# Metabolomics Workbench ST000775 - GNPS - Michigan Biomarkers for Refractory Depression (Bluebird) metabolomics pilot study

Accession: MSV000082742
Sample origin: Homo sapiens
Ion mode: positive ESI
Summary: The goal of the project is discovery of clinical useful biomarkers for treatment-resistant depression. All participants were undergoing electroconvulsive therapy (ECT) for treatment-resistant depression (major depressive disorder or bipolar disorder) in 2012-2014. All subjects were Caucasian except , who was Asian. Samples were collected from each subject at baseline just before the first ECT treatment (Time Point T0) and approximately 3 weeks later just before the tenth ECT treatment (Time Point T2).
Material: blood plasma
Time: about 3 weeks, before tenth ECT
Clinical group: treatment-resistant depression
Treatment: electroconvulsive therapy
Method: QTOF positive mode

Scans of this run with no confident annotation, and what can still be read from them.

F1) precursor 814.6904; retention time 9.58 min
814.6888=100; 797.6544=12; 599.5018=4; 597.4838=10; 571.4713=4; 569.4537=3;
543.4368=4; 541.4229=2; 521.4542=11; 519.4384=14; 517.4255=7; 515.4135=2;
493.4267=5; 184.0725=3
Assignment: The ion is C51H92NO6+.

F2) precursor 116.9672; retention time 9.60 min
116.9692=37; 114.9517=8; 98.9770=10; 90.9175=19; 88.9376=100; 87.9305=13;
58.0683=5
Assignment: Likely inorganic or metal-containing ion.

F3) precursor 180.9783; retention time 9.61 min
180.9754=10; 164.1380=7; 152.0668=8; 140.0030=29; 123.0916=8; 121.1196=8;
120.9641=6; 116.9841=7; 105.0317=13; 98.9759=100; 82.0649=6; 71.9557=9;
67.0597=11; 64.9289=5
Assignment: Unknown.

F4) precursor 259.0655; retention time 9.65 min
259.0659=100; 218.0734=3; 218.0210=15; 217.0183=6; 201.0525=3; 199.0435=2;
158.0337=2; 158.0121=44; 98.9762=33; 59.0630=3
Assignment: Probably not a sample metabolite as such: iron adduct ion, FeC13H17NO+.

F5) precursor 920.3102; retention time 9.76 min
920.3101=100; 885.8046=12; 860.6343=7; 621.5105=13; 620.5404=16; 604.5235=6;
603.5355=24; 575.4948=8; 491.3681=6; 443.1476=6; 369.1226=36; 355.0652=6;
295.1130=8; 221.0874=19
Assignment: Likely siloxane background ion. This scan alone may not settle the call.

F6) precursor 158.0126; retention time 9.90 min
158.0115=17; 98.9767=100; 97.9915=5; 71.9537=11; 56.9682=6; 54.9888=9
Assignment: Likely inorganic or metal-containing ion.

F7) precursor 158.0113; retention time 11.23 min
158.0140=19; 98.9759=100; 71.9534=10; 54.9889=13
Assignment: Likely inorganic or metal-containing ion.

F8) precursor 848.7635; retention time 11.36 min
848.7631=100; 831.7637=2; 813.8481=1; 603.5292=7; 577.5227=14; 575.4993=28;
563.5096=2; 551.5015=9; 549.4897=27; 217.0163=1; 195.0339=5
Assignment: Ion formula probably C53H100NO6+. What was isolated is the M+2 isotope of that ion.

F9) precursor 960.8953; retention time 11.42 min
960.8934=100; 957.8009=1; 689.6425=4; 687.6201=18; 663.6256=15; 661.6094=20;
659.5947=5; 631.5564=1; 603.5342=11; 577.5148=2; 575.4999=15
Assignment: The ion is C61H118NO6+. This scan alone may not settle the call.

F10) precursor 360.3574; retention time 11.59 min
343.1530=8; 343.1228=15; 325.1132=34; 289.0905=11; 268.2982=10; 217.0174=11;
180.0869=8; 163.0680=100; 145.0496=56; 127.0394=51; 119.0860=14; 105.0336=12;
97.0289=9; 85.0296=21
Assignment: By mass alone: 119.0860 C9H11+, 85.0296 C4H5O2+.

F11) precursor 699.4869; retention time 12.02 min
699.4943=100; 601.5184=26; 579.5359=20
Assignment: Likely formula C37H73O8P ([M+Na]+, ion C37H73NaO8P+). Class: Glycerophospholipids.
Assigned peaks: 579.5359 = C35H72NaO4+ | 601.5184 = C37H70NaO4+ | 699.4943 = C37H73NaO8P+ precursor

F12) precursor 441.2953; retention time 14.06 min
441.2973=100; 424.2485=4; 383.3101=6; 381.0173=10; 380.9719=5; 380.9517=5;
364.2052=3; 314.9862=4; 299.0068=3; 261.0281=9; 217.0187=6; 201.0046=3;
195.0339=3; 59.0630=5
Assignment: Ion formula probably C26H42NaO4+. Another ion of the same compound would help confirm this.

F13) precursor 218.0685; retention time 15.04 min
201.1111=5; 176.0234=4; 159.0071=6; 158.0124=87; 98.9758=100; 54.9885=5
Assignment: Probably not a sample metabolite as such: calcium adduct ion, CaC7H16NO4+.

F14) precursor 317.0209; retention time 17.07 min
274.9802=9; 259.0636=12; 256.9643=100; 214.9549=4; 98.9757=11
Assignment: Likely inorganic or metal-containing ion.

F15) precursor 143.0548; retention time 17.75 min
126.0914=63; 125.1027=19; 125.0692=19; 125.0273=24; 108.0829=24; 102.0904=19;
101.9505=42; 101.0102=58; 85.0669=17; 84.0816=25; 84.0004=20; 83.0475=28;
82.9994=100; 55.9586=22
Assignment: Unknown.

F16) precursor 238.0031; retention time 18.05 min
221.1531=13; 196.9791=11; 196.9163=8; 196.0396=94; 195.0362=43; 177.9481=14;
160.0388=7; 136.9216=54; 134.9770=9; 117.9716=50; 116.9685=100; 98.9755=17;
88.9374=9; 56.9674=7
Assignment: Likely inorganic or metal-containing ion.
